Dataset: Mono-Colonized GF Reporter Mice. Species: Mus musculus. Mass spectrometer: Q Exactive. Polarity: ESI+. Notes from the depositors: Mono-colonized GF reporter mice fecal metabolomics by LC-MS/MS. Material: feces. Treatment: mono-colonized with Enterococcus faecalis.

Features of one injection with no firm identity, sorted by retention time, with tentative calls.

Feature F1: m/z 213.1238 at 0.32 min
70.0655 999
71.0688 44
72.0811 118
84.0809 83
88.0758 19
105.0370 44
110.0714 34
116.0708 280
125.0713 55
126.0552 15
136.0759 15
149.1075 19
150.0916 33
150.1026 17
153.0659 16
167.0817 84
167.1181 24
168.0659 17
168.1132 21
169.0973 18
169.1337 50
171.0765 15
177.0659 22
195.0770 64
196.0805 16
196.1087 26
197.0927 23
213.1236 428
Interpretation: [M+H]+ of C10H16N2O3; a weak lead is Pro-Pro, O=C(O)C1CCCN1C(=O)C1CCCN1 or something close to it. Likely class: Carboxylic acids and derivatives. Estimated probability 0.70.
Structure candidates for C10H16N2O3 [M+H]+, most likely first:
Pro-Pro, O=C(O)C1CCCN1C(=O)C1CCCN1: 0.70
something else: 0.30
Peak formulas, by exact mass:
213.1236: C10H17N2O3+ (precursor)
169.1337: C9H17N2O+ (loss of CO2)
167.0817: C8H11N2O2+ (loss of C2H6O)
125.0713: C6H9N2O+ (loss of C4H8O2)
116.0708: C5H10NO2+ (loss of C5H7NO)
84.0809: C5H10N+
72.0811: C4H10N+
70.0655: C4H8N+

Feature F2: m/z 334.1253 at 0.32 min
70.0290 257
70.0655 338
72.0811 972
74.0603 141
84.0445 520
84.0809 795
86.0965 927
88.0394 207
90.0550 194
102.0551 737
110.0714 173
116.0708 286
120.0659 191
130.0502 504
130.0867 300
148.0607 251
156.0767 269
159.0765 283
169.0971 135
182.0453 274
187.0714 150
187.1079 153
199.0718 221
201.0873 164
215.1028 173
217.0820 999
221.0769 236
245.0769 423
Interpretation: [M+H]+ of C12H19N3O8; a weak lead is Asp-Ala-Glu, CC(NC(=O)C(N)CC(=O)O)C(=O)NC(CCC(=O)O)C(=O)O or something close to it. Estimated probability 0.51.
Peak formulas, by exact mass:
245.0769: C9H13N2O6+ (loss of C3H7NO2)
221.0769: C7H13N2O6+
217.0820: C8H13N2O5+
215.1028: C9H15N2O4+
201.0873: C8H13N2O4+
199.0718: C8H11N2O4+
187.1079: C8H15N2O3+
187.0714: C7H11N2O4+
182.0453: C8H8NO4+
169.0971: C8H13N2O2+
159.0765: C6H11N2O3+
156.0767: C6H10N3O2+
148.0607: C5H10NO4+
130.0867: C6H12NO2+
130.0502: C5H8NO3+
120.0659: C4H10NO3+
116.0708: C5H10NO2+
110.0714: C5H8N3+
102.0551: C4H8NO2+
90.0550: C3H8NO2+
88.0394: C3H6NO2+
86.0965: C5H12N+
84.0809: C5H10N+
84.0445: C4H6NO+
74.0603: C3H8NO+
72.0811: C4H10N+
70.0655: C4H8N+
70.0290: C3H4NO+

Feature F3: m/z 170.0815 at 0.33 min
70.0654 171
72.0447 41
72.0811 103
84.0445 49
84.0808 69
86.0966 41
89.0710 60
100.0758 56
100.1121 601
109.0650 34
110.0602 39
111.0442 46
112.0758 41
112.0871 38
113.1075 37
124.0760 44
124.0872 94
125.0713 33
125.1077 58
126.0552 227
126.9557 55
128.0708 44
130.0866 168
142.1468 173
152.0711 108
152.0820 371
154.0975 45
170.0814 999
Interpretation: Ion formula probably C8H12NO3+.

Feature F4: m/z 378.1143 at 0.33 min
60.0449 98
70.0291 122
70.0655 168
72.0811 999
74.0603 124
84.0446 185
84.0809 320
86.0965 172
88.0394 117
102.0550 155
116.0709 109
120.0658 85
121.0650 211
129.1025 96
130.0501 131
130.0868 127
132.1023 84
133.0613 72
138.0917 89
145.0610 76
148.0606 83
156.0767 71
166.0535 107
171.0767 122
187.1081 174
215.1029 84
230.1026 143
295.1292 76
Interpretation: C13H20N3O10+; most likely C13H19N3O10 as [M+H]+. No structure assigned. Estimated probability 0.78.
Peak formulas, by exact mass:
230.1026: C10H16NO5+
215.1029: C9H15N2O4+
187.1081: C8H15N2O3+
171.0767: C7H11N2O3+
166.0535: C11H6N2+•
156.0767: C6H10N3O2+
148.0606: C5H10NO4+
145.0610: C5H9N2O3+
138.0917: C8H12NO+
133.0613: C4H9N2O3+
132.1023: C6H14NO2+
130.0868: C6H12NO2+
130.0501: C5H8NO3+
129.1025: C6H13N2O+
121.0650: C8H9O+
120.0658: C4H10NO3+
116.0709: C5H10NO2+
102.0550: C4H8NO2+
88.0394: C3H6NO2+
86.0965: C5H12N+
84.0809: C5H10N+
84.0446: C4H6NO+
74.0603: C3H8NO+
72.0811: C4H10N+
70.0655: C4H8N+
70.0291: C3H4NO+
60.0449: C2H6NO+

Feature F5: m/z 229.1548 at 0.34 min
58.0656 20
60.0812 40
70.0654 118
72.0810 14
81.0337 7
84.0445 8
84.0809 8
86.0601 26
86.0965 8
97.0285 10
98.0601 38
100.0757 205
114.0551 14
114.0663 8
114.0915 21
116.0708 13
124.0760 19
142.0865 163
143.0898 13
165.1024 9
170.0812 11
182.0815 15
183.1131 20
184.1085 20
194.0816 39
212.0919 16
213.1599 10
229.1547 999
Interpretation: [M]+ of C11H21N2O3; best candidate, uncertain: Tmap, CC(C(=O)N1CCCC1C(=O)[O-])[N+](C)(C)C. Likely class: Carboxylic acids and derivatives. Estimated probability 0.65.
Structure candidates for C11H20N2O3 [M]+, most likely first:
Tmap, CC(C(=O)N1CCCC1C(=O)[O-])[N+](C)(C)C: 0.65
something else: 0.35
Peak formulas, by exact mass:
229.1547: C11H21N2O3+ (precursor)
183.1131: C9H15N2O2+ (loss of C2H6O)
170.0812: C8H12NO3+ (loss of C3H9N)
165.1024: C9H13N2O+ (loss of C2H8O2)
142.0865: C7H12NO2+ (loss of C4H9NO)
124.0760: C7H10NO+
116.0708: C5H10NO2+
114.0915: C6H12NO+
114.0551: C5H8NO2+
100.0757: C5H10NO+
98.0601: C5H8NO+
97.0285: C5H5O2+
86.0601: C4H8NO+
84.0809: C5H10N+
72.0810: C4H10N+
70.0654: C4H8N+
60.0812: C3H10N+
58.0656: C3H8N+

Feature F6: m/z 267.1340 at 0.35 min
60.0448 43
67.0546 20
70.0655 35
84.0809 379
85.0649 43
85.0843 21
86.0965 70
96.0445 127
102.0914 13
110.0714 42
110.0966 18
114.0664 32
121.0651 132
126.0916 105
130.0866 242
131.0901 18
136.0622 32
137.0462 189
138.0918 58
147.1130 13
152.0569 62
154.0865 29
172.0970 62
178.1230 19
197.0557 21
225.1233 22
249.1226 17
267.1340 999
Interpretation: The ion is C13H19N2O4+. Likely class: Carboxylic acids and derivatives. A better scan would help confirm this. Estimated probability 0.93.
Structure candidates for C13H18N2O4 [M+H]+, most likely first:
CC(=O)NC(CCCCn1ccc(=O)cc1)C(=O)O (in silico): 0.10
CC(=O)NC(CCCC[n+]1cccc(O)c1)C(=O)[O-] (in silico): 0.03
something else: 0.87
Peak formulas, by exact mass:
267.1340: C13H19N2O4+ (precursor)
249.1226: C13H17N2O3+ (loss of H2O)
225.1233: C11H17N2O3+ (loss of C2H2O)
197.0557: C8H9N2O4+ (loss of C5H10)
178.1230: C11H16NO+ (loss of C2H3NO3)
172.0970: C8H14NO3+ (loss of C5H5NO)
154.0865: C8H12NO2+
138.0918: C8H12NO+
130.0866: C6H12NO2+
126.0916: C7H12NO+
121.0651: C8H9O+
110.0966: C7H12N+
96.0445: C5H6NO+
86.0965: C5H12N+
85.0649: C5H9O+
84.0809: C5H10N+
70.0655: C4H8N+
67.0546: C5H7+
60.0448: C2H6NO+

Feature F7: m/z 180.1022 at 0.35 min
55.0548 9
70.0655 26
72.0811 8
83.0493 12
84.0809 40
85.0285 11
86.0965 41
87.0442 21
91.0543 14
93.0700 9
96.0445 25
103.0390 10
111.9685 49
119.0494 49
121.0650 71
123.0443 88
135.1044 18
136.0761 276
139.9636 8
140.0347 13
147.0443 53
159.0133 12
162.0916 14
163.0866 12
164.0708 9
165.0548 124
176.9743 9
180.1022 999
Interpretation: C10H14NO2+; most likely C10H13NO2 as [M+H]+. No structure assigned. Estimated probability 0.73.
Structure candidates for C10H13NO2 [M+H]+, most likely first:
fusaric acid, CCCCc1ccc(C(=O)O)nc1: 0.06
CC(O)=C1CC(=O)C2=C1CCCN2: 0.05
something else: 0.89
Peak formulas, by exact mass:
180.1022: C10H14NO2+ (precursor)
162.0916: C10H12NO+ (loss of H2O)
136.0761: C8H10NO+ (loss of C2H4O)
123.0443: C7H7O2+ (loss of C3H7N)
121.0650: C8H9O+ (loss of C2H5NO)
119.0494: C8H7O+ (loss of C2H7NO)
96.0445: C5H6NO+ (loss of C5H8O)
91.0543: C7H7+ (loss of C3H7NO2)
87.0442: C4H7O2+ (loss of C6H7N)
85.0285: C4H5O2+ (loss of C6H9N)
84.0809: C5H10N+ (loss of C5H4O2)
83.0493: C5H7O+ (loss of C5H7NO)
70.0655: C4H8N+

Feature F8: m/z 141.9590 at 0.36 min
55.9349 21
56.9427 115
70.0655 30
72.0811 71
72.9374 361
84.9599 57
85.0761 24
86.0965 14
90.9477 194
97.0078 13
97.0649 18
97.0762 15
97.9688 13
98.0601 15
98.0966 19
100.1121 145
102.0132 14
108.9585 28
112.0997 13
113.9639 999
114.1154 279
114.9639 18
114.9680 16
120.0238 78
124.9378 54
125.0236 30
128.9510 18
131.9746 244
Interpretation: Likely inorganic or metal-containing ion. Estimated probability 0.80.

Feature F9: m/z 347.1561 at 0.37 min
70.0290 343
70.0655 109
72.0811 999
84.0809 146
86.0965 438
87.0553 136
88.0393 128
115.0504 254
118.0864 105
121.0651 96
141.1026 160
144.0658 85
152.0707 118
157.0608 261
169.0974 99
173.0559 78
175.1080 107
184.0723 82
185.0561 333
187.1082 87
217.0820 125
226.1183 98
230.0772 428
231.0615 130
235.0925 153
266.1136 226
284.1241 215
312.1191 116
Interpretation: C13H23N4O7+; most likely C13H22N4O7 as [M+H]+. No structure assigned. Estimated probability 0.90.
Structure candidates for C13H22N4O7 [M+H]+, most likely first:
Asp-Asn-Val, CC(C)C(NC(=O)C(CC(N)=O)NC(=O)C(N)CC(=O)O)C(=O)O: 0.07
Asn-Asp-Val, CC(C)C(NC(=O)C(CC(=O)O)NC(=O)C(N)CC(N)=O)C(=O)O: 0.06
something else: 0.87
Peak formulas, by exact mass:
312.1191: C13H18N3O6+ (loss of H2O + NH3)
284.1241: C12H18N3O5+ (loss of CH5NO2)
266.1136: C12H16N3O4+ (loss of CH7NO3)
235.0925: C8H15N2O6+
231.0615: C8H11N2O6+
230.0772: C8H12N3O5+
226.1183: C10H16N3O3+
217.0820: C8H13N2O5+
187.1082: C8H15N2O3+
185.0561: C7H9N2O4+
184.0723: C7H10N3O3+
175.1080: C7H15N2O3+
173.0559: C6H9N2O4+
169.0974: C8H13N2O2+
157.0608: C6H9N2O3+
152.0707: C8H10NO2+
144.0658: C6H10NO3+
141.1026: C7H13N2O+
121.0651: C8H9O+
118.0864: C5H12NO2+
115.0504: C4H7N2O2+
88.0393: C3H6NO2+
87.0553: C3H7N2O+
86.0965: C5H12N+
84.0809: C5H10N+
72.0811: C4H10N+
70.0655: C4H8N+
70.0290: C3H4NO+

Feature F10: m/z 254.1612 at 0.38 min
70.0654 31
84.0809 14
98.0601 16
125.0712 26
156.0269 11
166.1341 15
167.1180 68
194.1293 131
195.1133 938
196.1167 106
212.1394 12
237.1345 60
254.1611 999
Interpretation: [M+H]+ of C11H19N5O2; a weak lead is Verpacamide A, NC(N)=NCCCC1NC(=O)C2CCCN2C1=O or something close to it. Likely class: Carboxylic acids and derivatives. Estimated probability 0.60.
Structure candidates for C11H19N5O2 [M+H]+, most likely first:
Verpacamide A, NC(N)=NCCCC1NC(=O)C2CCCN2C1=O: 0.60
something else: 0.40
Peak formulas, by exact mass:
254.1611: C11H20N5O2+ (precursor)
237.1345: C11H17N4O2+ (loss of NH3)
195.1133: C10H15N2O2+ (loss of CH5N3)
194.1293: C10H16N3O+ (loss of CH4N2O)
167.1180: C9H15N2O+ (loss of C2H5N3O)

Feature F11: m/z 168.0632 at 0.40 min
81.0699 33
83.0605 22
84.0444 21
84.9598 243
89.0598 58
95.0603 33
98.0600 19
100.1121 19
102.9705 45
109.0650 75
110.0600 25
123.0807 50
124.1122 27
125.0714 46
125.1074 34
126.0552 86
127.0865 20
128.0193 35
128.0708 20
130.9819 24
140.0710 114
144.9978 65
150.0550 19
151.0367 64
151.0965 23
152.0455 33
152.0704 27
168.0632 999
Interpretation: The ion is C6H11NNaO3+. This ion alone may not settle the call.

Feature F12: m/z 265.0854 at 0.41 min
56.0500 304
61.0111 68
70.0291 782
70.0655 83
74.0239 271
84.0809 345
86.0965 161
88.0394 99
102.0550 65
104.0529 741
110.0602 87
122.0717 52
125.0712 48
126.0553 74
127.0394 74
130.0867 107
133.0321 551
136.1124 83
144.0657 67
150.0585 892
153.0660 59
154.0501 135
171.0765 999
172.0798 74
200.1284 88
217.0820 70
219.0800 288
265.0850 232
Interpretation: [M+H]+ of C9H16N2O5S, probably CSCCC(NC(=O)CC(N)C(=O)O)C(=O)O. Estimated probability 0.79.
Structure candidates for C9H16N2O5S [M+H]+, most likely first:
CSCCC(NC(=O)CC(N)C(=O)O)C(=O)O: 0.79
something else: 0.21
Peak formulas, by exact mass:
265.0850: C9H17N2O5S+ (precursor)
219.0800: C8H15N2O3S+ (loss of CH2O2)
217.0820: C8H13N2O5+ (loss of CH4S)
171.0765: C7H11N2O3+ (loss of C2H6O2S)
154.0501: C7H8NO3+
153.0660: C7H9N2O2+
150.0585: C5H12NO2S+ (piece *NC(CCSC)C(=O)O)
144.0657: C6H10NO3+
136.1124: C9H14N+
133.0321: C5H9O2S+ (piece *C(CCSC)C(=O)O)
130.0867: C6H12NO2+
127.0394: C6H7O3+
126.0553: C6H8NO2+
125.0712: C6H9N2O+
110.0602: C6H8NO+
104.0529: C4H10NS+
102.0550: C4H8NO2+
88.0394: C3H6NO2+
86.0965: C5H12N+
84.0809: C5H10N+
74.0239: C2H4NO2+
70.0655: C4H8N+
70.0291: C3H4NO+
61.0111: C2H5S+
56.0500: C3H6N+

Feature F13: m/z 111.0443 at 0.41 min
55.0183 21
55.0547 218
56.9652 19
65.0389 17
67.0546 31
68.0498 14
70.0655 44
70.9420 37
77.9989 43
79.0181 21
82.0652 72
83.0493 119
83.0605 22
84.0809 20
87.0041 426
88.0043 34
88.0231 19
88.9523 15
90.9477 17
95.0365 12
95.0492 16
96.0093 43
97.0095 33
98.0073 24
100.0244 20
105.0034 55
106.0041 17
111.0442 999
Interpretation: Precursor loses CO to 83.0493. Small ions: 67.0546 C5H7+, 55.0547 C4H7+. Formula: undetermined. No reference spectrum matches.

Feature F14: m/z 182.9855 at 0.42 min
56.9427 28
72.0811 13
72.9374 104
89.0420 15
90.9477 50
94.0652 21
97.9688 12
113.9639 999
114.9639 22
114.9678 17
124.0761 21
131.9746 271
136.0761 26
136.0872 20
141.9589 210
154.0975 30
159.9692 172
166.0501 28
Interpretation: Likely inorganic or metal-containing ion. Estimated probability 0.80.

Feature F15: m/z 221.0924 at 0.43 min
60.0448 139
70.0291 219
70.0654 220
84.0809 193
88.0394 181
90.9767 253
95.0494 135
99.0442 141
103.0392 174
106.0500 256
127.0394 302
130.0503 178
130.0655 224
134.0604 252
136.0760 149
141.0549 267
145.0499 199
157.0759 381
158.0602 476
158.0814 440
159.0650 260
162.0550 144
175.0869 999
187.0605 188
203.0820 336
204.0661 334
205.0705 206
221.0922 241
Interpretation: [M+H]+ of C11H12N2O3; best candidate, uncertain: Oxindolylalanine, NC(CC1C(=O)Nc2ccccc21)C(=O)O. Estimated probability 0.59.
Structure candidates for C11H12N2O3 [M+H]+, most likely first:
Oxindolylalanine, NC(CC1C(=O)Nc2ccccc21)C(=O)O: 0.59
2-amino-3-(3-hydroxyindol-3-yl)propanoic acid, NC(CC1(O)C=Nc2ccccc21)C(=O)O: 0.05
5-hydroxy-l-tryptophan, NC(Cc1c[nH]c2ccc(O)cc12)C(=O)O: 0.05
2-amino-3-(1H-indol-3-yloxy)propanoic acid, NC(COc1c[nH]c2ccccc12)C(=O)O: 0.04
something else: 0.27
Peak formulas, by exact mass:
221.0922: C11H13N2O3+ (precursor)
204.0661: C11H10NO3+ (loss of NH3)
203.0820: C11H11N2O2+ (loss of H2O)
175.0869: C10H11N2O+ (loss of CH2O2)
162.0550: C9H8NO2+ (loss of C2H5NO)
158.0602: C10H8NO+ (loss of CH5NO2)
157.0759: C10H9N2+ (loss of CH2O2 + H2O)
141.0549: C7H9O3+ (loss of C4H4N2)
136.0760: C8H10NO+ (loss of C3H3NO2)
134.0604: C8H8NO+ (loss of C3H5NO2)
130.0655: C9H8N+ (loss of C2H5NO3)
130.0503: C5H8NO3+ (loss of C6H5N)
127.0394: C6H7O3+ (loss of C5H6N2)
106.0500: C3H8NO3+
103.0392: C4H7O3+
99.0442: C5H7O2+
95.0494: C6H7O+
88.0394: C3H6NO2+
84.0809: C5H10N+
70.0654: C4H8N+
70.0291: C3H4NO+
60.0448: C2H6NO+

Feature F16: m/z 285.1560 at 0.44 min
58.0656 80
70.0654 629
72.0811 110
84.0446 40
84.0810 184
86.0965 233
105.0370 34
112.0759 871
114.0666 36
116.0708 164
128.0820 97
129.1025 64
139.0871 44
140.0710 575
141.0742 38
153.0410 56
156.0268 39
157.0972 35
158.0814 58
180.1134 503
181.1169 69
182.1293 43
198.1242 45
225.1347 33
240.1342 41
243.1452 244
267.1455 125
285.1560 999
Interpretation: C12H21N4O4+; most likely C12H20N4O4 as [M+H]+. No structure assigned. Likely class: Carboxylic acids and derivatives. Estimated probability 0.82.
Peak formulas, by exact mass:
285.1560: C12H21N4O4+ (precursor)
267.1455: C12H19N4O3+ (loss of H2O)
243.1452: C10H19N4O3+ (loss of C2H2O)
240.1342: C11H18N3O3+ (loss of CH3NO)
198.1242: C9H16N3O2+ (loss of C3H5NO2)
182.1293: C9H16N3O+
180.1134: C9H14N3O+
158.0814: C7H12NO3+
157.0972: C7H13N2O2+
153.0410: C5H5N4O2+
140.0710: C7H10NO2+
139.0871: C7H11N2O+
129.1025: C6H13N2O+
128.0820: C5H10N3O+
116.0708: C5H10NO2+
114.0666: C4H8N3O+
112.0759: C6H10NO+
86.0965: C5H12N+
84.0810: C5H10N+
84.0446: C4H6NO+
72.0811: C4H10N+
70.0654: C4H8N+
58.0656: C3H8N+

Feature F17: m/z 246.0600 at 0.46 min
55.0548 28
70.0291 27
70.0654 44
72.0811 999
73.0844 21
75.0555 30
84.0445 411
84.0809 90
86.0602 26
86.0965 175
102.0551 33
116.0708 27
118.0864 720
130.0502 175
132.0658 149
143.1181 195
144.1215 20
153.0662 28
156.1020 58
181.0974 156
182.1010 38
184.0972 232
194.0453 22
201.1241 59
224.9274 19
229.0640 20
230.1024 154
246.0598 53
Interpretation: The ion is C8H9N5NaO3+. This ion alone may not settle the call. Some main peaks are unassigned, so the spectrum may be mixed.

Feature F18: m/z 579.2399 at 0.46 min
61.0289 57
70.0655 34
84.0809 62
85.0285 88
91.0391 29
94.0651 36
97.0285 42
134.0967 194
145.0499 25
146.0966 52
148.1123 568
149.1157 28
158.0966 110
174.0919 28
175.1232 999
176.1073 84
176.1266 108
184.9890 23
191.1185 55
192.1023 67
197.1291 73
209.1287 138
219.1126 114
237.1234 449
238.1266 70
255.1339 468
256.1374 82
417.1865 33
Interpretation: Precursor loses C12H20O10 to 255.1339. Small ions: 158.0966 C11H12N+, 148.1123 C10H14N+, 146.0966 C10H12N+, 134.0967 C9H12N+, 85.0285 C4H5O2+, 84.0809 C5H10N+, 61.0289 C2H5O2+. Formula: undetermined. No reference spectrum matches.

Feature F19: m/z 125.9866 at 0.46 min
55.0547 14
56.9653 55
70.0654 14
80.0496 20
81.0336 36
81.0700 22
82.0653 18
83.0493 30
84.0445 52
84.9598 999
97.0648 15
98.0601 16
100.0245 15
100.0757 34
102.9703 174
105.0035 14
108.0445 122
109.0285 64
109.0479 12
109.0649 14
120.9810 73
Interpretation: Probably not a sample metabolite as such: calcium adduct ion, CaC3H4NO2+. Estimated probability 0.65.
